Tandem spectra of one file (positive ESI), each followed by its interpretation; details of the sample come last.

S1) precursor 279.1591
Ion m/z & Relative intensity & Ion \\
149.024 & 1000 & C8H5O3+ \\
279.157 & 67 & precursor \\
Interpretation: Ion C16H23O4+, likely [M+H]+ of C16H22O4; structure open. Likely class: Benzene and substituted derivatives. Confidence 0.84. RT = 1306 s.
Ranked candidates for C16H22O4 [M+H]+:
  Dibutyl phthalate, CCCCOC(=O)c1ccccc1C(=O)OCCCC (34%)
  Diisobutyl phthalate, CC(C)COC(=O)c1ccccc1C(=O)OCC(C)C (6%)
  Octyl hydrogen phthalate, CCCCCCCCOC(=O)c1ccccc1C(=O)O (6%)
  other (54%)

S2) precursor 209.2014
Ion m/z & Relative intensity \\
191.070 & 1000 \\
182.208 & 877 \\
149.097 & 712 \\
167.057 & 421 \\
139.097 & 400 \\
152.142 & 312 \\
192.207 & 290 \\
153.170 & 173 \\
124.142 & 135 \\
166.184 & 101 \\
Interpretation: Composition C13H25N2+; not identified further. This scan alone may not settle the call. Some main peaks are unassigned, so the spectrum may be mixed. RT = 1303 s

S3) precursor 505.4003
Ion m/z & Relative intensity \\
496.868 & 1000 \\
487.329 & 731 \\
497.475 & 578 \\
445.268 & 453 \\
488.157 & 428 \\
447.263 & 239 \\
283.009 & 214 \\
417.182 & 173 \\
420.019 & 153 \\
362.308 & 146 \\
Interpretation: Best ion formula, uncertain: C30H53N2O4+. This scan alone may not settle the call. RT = 1292 s

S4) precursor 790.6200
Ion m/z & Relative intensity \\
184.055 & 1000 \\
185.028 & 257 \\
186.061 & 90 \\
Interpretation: Best ion formula, uncertain: C47H84NO8+. This scan alone may not settle the call. Some main peaks are unassigned, so the spectrum may be mixed. RT = 1309 s

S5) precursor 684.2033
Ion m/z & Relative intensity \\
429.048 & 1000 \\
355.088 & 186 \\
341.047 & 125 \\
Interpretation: Reads as siloxane background ion. This scan alone may not settle the call. Confidence 0.93. RT = 1296 s

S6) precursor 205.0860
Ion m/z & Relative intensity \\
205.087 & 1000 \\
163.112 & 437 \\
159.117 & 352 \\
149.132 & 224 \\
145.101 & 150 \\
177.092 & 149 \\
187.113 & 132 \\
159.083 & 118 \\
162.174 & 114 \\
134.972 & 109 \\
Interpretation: Composition C12H13O3+; not identified further. This scan alone may not settle the call. RT = 1288 s

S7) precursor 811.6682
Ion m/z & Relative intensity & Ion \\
184.077 & 1000 & C12H10NO+ \\
794.660 & 245 &  \\
753.575 & 192 &  \\
752.610 & 137 & C45H85O6P+• \\
185.051 & 136 &  \\
Interpretation: Likely the lipid SM 42:3;O2 (C47H91N2O6P, [M+H]+). Confidence 0.82. RT = 1321 s

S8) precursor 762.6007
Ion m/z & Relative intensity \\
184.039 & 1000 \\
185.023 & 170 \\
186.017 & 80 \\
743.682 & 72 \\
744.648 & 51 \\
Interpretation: Composition C42H85NO8P+; not identified further. This scan alone may not settle the call. RT = 1317 s

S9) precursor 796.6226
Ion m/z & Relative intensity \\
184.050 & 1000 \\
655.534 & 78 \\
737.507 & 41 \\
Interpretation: Best ion formula, uncertain: C46H87NO7P+. Confidence 0.63. RT = 1297 s

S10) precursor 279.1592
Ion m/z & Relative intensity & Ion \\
149.024 & 1000 & C8H5O3+ \\
279.158 & 74 & precursor \\
Interpretation: Ion C16H23O4+, likely [M+H]+ of C16H22O4; structure open. Likely class: Benzene and substituted derivatives. Confidence 0.89. RT = 1264 s.
Ranked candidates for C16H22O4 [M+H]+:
  Dibutyl phthalate, CCCCOC(=O)c1ccccc1C(=O)OCCCC (30%)
  Diisobutyl phthalate, CC(C)COC(=O)c1ccccc1C(=O)OCC(C)C (7%)
  Octyl hydrogen phthalate, CCCCCCCCOC(=O)c1ccccc1C(=O)O (6%)
  other (57%)

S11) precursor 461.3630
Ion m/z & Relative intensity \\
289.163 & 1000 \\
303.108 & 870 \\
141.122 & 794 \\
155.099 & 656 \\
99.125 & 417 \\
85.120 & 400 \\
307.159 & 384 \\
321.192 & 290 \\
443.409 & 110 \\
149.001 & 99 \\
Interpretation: Composition C29H49O4+; not identified further. This scan alone may not settle the call. Some main peaks are unassigned, so the spectrum may be mixed. RT = 1304 s

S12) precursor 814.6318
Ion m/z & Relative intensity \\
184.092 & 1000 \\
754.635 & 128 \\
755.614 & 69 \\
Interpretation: Best ion formula, uncertain: C46H89NO8P+. This scan alone may not settle the call. Some main peaks are unassigned, so the spectrum may be mixed. RT = 1316 s

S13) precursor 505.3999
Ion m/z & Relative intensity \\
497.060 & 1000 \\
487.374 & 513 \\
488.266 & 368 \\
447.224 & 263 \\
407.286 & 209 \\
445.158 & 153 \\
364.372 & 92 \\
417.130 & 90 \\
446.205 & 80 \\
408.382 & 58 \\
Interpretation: Best ion formula, uncertain: C30H53N2O4+. This scan alone may not settle the call. Some main peaks are unassigned, so the spectrum may be mixed. RT = 1330 s

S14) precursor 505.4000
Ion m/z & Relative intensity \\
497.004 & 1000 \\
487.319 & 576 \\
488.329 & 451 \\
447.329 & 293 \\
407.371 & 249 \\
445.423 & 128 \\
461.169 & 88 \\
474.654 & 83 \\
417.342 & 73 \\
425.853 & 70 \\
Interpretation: Best ion formula, uncertain: C30H53N2O4+. This scan alone may not settle the call. Some main peaks are unassigned, so the spectrum may be mixed. RT = 1271 s

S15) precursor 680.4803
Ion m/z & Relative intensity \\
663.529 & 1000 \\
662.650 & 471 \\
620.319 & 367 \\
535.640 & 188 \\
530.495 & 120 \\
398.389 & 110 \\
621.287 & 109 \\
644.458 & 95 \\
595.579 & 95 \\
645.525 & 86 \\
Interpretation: Best ion formula, uncertain: C42H67NO4P+. Another ion of the same compound would help confirm this. Some main peaks are unassigned, so the spectrum may be mixed. RT = 1261 s

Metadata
Mass spectrometer: LTQ Velos ETD
Method: LC-MS/MS lipidomics, positive mode
Run type: pooled QC
Study: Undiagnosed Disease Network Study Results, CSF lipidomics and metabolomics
